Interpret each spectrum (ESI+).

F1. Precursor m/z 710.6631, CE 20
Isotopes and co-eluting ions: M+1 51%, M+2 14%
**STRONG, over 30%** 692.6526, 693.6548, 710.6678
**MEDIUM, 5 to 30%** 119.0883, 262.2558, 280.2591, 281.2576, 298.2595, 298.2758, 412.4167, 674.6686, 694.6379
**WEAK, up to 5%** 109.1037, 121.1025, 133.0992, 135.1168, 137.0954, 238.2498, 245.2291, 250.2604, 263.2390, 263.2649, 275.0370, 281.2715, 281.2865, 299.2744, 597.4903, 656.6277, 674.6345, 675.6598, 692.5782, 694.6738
Ion formula probably C44H88NO5+. A better scan would help confirm this. tR 371 s.

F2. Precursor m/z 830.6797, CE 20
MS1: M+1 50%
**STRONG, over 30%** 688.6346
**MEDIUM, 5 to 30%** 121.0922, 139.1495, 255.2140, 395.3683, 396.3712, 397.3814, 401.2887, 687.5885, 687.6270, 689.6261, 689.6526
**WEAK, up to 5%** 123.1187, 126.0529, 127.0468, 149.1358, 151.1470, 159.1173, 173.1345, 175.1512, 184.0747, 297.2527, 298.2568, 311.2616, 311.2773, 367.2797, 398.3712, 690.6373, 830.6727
[M+NH4]+ of C51H88O7; a weak lead is 16:0-Glc-Stigmasterol, CCCCCCCCCCCCCCCC(=O)OCC1OC(OC2CCC3(C)C(=CCC4C3CCC3(C)C(C(C)C=CC(CC)C(C)C)CCC43)C2)C(O)C(O)C1O or something close to it. Class: Steroids and steroid derivatives. A better scan would help confirm this. tR 363 s.
Structure candidates for C51H88O7 [M+NH4]+, most likely first: 61% 16:0-Glc-Stigmasterol, CCCCCCCCCCCCCCCC(=O)OCC1OC(OC2CCC3(C)C(=CCC4C3CCC3(C)C(C(C)C=CC(CC)C(C)C)CCC43)C2)C(O)C(O)C1O; 5% CCCCCCCCCCCCCCCCC(=O)OCC1OC(OC2CCC3(C)C(=CCC4C3CCC3(C)C(C(C)C=CC(C)C(C)C)CCC43)C2)C(O)C(O)C1O; 34% none of these
Peaks: 395.3683 C29H47+; 397.3814 C29H49+; 401.2887 C22H41O6+; 687.5885 C44H79O5+; 687.6270 C45H83O4+; 688.6346 C45H84O4+•

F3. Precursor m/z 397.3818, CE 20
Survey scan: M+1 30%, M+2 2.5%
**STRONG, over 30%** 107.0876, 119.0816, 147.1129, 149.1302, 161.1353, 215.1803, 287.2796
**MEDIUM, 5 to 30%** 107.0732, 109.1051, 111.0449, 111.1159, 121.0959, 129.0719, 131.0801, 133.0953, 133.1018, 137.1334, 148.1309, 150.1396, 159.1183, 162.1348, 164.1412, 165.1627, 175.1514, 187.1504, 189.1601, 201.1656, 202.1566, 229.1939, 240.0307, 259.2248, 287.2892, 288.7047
Ion formula probably C29H49+. May be an in-source fragment. Some main peaks are unassigned, so the spectrum may be mixed. tR 372 s.

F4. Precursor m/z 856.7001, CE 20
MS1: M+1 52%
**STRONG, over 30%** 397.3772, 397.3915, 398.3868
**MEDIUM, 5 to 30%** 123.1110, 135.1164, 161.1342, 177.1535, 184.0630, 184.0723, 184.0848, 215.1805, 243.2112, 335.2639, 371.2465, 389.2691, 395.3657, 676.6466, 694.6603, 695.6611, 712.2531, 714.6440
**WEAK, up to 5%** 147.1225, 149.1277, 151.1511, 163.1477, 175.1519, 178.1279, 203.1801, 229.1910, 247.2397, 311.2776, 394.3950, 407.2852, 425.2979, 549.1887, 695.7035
Composition C53H94NO7+; not identified further. A better scan would help confirm this. tR 363 s.

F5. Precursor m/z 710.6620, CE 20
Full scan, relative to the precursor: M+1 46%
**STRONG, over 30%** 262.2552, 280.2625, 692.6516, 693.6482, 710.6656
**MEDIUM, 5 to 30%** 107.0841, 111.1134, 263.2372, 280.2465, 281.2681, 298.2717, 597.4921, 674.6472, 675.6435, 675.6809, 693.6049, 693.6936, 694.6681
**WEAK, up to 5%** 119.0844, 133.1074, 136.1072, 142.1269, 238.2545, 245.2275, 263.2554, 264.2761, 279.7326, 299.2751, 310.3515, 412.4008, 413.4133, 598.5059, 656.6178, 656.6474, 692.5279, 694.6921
Ion formula probably C44H88NO5+. A better scan would help confirm this. tR 369 s.

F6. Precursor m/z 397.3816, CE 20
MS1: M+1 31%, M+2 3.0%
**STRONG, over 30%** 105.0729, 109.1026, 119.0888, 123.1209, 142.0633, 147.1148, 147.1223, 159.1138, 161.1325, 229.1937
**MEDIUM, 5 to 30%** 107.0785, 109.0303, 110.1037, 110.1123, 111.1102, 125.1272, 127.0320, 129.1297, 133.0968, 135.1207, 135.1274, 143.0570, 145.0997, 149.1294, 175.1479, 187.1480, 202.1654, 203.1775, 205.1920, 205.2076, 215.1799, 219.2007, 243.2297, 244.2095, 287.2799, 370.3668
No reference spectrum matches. No formula scored well. By mass alone: 161.1325 C12H17+, 133.0968 C5H13N2O2+. tR 370 s.

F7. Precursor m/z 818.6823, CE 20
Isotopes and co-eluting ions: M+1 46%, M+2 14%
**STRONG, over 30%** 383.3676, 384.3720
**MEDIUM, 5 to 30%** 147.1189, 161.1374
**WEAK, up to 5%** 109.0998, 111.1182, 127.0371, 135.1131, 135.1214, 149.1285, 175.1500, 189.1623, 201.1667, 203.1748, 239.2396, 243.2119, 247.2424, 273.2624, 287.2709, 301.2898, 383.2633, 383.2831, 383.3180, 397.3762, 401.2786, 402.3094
Likely CCCCCCCCCCCCCCCC(=O)OCC1OC(OC2CCC3(C)C(=CCC4C3CCC3(C)C(C(C)CCC(C)C(C)C)CCC43)C2)C(O)C(O)C1O or a close isomer (C50H88O7, [M+NH4]+). A better scan would help confirm this. tR 361 s.
Structure candidates for C50H88O7 [M+NH4]+, most likely first: 47% CCCCCCCCCCCCCCCC(=O)OCC1OC(OC2CCC3(C)C(=CCC4C3CCC3(C)C(C(C)CCC(C)C(C)C)CCC43)C2)C(O)C(O)C1O; 53% none of these
Peaks: 247.2424 C18H31+; 383.3676 C28H47+

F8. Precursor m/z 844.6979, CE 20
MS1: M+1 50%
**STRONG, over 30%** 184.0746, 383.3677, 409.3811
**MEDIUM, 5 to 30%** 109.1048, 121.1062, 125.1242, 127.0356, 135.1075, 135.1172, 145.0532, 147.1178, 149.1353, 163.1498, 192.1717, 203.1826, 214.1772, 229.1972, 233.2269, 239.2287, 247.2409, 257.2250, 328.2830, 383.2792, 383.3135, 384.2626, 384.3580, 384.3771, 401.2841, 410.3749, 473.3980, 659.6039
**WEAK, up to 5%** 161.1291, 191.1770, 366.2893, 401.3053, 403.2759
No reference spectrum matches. No formula scored well. By mass alone: 147.1178 C11H15+, 135.1172 C10H15+. tR 368 s.

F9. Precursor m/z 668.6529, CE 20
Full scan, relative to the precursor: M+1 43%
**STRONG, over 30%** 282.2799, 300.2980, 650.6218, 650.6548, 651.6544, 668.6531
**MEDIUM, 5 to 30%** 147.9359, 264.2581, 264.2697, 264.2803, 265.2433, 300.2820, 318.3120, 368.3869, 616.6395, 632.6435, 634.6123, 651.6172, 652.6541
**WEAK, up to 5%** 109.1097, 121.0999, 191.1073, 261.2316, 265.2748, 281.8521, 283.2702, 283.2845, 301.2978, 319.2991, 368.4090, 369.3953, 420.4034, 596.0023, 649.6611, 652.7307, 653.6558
Composition C42H86NO4+; not identified further. Class: Sphingolipids. A better scan would help confirm this. tR 367 s.
Peaks: 264.2697 C18H34N+; 282.2799 C18H36NO+; 300.2820 C22H36+•; 319.2991 C22H39O+; 368.3869 C24H50NO+; 634.6123 C41H80NO3+ (loss of CH6O); 668.6531 C42H86NO4+ precursor

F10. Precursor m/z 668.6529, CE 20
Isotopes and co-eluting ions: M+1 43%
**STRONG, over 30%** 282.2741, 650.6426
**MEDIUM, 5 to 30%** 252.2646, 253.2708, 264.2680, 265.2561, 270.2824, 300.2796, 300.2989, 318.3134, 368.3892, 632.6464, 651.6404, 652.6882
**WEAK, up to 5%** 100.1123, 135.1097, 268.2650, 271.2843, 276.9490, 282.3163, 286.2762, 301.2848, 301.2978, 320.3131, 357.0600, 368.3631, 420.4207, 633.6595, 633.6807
Tentatively the lipid Cer 42:0;O3 (C42H85NO4, [M+H]+). tR 368 s.
Peaks: 264.2680 C18H34N+; 368.3892 C24H50NO+; 650.6426 C42H84NO3+ (loss of H2O)

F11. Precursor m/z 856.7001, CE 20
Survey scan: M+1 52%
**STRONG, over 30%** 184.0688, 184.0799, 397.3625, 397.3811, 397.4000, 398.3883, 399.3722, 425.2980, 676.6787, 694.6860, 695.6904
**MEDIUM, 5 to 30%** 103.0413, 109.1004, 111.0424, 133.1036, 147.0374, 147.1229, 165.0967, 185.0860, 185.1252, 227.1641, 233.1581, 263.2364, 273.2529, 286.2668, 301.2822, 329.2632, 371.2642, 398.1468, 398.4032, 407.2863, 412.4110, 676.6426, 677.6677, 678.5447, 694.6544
Composition C53H94NO7+; not identified further. A better scan would help confirm this. tR 363 s.

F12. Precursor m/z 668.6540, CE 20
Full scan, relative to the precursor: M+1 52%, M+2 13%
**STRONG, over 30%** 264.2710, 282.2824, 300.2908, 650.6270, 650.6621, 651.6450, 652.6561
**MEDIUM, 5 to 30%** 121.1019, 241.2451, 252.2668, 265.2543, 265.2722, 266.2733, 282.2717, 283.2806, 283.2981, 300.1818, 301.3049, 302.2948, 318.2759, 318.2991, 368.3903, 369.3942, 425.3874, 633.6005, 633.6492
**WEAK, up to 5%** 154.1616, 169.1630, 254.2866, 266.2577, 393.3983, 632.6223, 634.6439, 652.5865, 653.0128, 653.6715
Composition C42H86NO4+; not identified further. tR 366 s.

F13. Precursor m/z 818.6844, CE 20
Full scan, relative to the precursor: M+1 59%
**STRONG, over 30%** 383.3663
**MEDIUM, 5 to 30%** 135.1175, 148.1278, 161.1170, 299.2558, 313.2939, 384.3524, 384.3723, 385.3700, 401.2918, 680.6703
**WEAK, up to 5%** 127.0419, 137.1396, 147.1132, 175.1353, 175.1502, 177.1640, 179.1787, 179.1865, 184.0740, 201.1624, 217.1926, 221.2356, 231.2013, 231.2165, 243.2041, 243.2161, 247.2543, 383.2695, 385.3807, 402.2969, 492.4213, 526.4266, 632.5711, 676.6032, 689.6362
[M+NH4]+ of C50H88O7; a weak lead is CCCCCCCCCCCCCCCC(=O)OCC1OC(OC2CCC3(C)C(=CCC4C3CCC3(C)C(C(C)CCC(C)C(C)C)CCC43)C2)C(O)C(O)C1O or something close to it. Class: Steroids and steroid derivatives. tR 364 s.
Structure candidates for C50H88O7 [M+NH4]+, most likely first: 52% CCCCCCCCCCCCCCCC(=O)OCC1OC(OC2CCC3(C)C(=CCC4C3CCC3(C)C(C(C)CCC(C)C(C)C)CCC43)C2)C(O)C(O)C1O; 48% none of these
Peaks: 135.1175 C10H15+; 161.1170 C8H17O3+; 383.3663 C28H47+; 401.2918 C22H41O6+; 680.6703 C47H86NO+

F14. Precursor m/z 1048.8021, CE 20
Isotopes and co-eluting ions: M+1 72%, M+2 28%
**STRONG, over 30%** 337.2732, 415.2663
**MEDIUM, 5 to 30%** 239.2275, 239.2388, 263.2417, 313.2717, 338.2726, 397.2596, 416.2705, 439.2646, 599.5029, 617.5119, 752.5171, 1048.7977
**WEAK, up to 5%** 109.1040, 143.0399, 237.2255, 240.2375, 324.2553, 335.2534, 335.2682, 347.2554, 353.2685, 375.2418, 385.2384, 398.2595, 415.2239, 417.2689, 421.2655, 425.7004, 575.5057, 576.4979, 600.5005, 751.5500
Ion formula probably C61H110NO12+. A better scan would help confirm this. tR 372 s.

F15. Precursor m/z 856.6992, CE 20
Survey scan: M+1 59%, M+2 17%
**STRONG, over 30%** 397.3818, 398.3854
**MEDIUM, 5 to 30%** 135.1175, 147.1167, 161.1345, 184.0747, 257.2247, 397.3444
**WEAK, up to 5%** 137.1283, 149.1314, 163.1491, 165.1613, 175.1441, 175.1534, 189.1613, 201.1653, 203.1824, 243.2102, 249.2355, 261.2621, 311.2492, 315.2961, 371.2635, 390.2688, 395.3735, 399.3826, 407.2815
[M+NH4]+ of C53H90O7; a weak lead is CCCCCC=CCC=CCCCCCCCC(=O)OCC1OC(OC2CCC3(C)C(=CCC4C3CCC3(C)C(C(C)CCC(CC)C(C)C)CCC43)C2)C(O)C(O)C1O or something close to it. Class: Steroids and steroid derivatives. tR 360 s.
Structure candidates for C53H90O7 [M+NH4]+, most likely first: 62% CCCCCC=CCC=CCCCCCCCC(=O)OCC1OC(OC2CCC3(C)C(=CCC4C3CCC3(C)C(C(C)CCC(CC)C(C)C)CCC43)C2)C(O)C(O)C1O; 9% CCCCCC=CCC=CCCCCCCCC(=O)OC1C(O)C(CO)OC(OC2CCC3(C)C(=CCC4C3CCC3(C)C(C(C)CCC(CC)C(C)C)CCC43)C2)C1O; 29% none of these
Peaks: 135.1175 C10H15+; 147.1167 C11H15+; 184.0747 C12H10NO+; 397.3444 C28H45O+; 397.3818 C29H49+

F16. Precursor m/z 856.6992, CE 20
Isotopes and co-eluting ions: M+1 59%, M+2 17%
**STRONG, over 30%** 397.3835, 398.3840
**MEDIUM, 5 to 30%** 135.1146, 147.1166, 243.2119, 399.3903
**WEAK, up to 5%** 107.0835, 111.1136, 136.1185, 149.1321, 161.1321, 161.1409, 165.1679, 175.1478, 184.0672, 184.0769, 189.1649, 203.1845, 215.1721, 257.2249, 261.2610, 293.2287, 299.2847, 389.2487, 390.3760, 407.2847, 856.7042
Ion C53H94NO7+, likely [M+NH4]+ of C53H90O7; structure open. Class: Steroids and steroid derivatives. tR 361 s.
Structure candidates for C53H90O7 [M+NH4]+, most likely first: 30% CCCCCC=CCC=CCCCCCCCC(=O)OCC1OC(OC2CCC3(C)C(=CCC4C3CCC3(C)C(C(C)CCC(CC)C(C)C)CCC43)C2)C(O)C(O)C1O; 6% CCCCCCCCCC=CCCCCCCCC(=O)OCC1OC(OC2CCC3(C)C(=CCC4C3CCC3(C)C(C(C)C=CC(C)C(C)C)CCC43)C2)C(O)C(O)C1O; 5% CCCCCCC=CCC=CCCCCCCCC(=O)OCC1OC(OC2CCC3(C)C(=CCC4C3CCC3(C)C(C(C)CCC(C)C(C)C)CCC43)C2)C(O)C(O)C1O; 5% Isofucosterol 3-O-[6-O-(9-Octadecenoyl)-b-glucopyranoside], CC=C(CCC(C)C1CCC2C3CC=C4CC(OC5OC(COC(=O)CCCCCCCC=CCCCCCCCC)C(O)C(O)C5O)CCC4(C)C3CCC12C)C(C)C; 5% C=C(C)C(CC)CCC(C)C1CCC2C3CC=C4CC(OC5OC(COC(=O)CCCCCCCC=CCCCCCCCC)C(O)C(O)C5O)CCC4(C)C3CCC12C; 49% none of these
Peaks: 147.1166 C11H15+; 161.1321 C12H17+; 243.2119 C18H27+; 397.3835 C29H49+; 856.7042 C53H94NO7+ precursor

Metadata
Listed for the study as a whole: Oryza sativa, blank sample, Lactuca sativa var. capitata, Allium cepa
MS platform: Waters Xevo G2 Q-Tof
Run details: cultivar: Steady classic; organism: Lactuca sativa var. capitata; tissue: leaf, stem
Project: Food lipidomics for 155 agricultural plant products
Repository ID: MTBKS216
